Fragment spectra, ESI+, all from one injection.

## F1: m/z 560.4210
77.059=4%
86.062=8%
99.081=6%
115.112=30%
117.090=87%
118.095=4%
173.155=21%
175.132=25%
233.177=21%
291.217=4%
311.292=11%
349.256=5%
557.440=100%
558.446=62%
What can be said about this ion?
By mass alone: 115.112 C7H15O+, 99.081 C6H11O+. Observed at 8.6 min.

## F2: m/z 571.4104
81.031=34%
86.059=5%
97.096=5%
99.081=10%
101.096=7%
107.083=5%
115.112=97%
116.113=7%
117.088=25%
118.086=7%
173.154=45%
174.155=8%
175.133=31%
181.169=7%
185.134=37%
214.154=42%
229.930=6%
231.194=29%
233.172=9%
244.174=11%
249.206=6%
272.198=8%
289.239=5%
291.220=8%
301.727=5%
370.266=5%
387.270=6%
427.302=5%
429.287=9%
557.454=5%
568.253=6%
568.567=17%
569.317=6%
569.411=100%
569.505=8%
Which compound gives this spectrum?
By mass alone: 118.086 C5H12NO2+, 115.112 C7H15O+, 99.081 C6H11O+, 86.059 C4H8NO+. Observed at 8.6 min.

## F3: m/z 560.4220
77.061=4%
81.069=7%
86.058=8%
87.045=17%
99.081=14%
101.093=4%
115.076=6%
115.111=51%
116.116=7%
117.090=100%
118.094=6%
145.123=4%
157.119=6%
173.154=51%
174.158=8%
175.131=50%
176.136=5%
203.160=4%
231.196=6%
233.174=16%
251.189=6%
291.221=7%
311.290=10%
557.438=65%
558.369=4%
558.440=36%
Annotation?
By mass alone: 173.154 C10H21O2+, 99.081 C6H11O+, 87.045 C4H7O2+, 81.069 C6H9+. Observed at 8.6 min.

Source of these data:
Sample origin: Homo sapiens
Acquired on: maXis
Study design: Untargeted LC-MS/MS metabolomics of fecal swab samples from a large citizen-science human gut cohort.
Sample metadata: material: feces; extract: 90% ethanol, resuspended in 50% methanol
Project: AmericanGut3K dataset
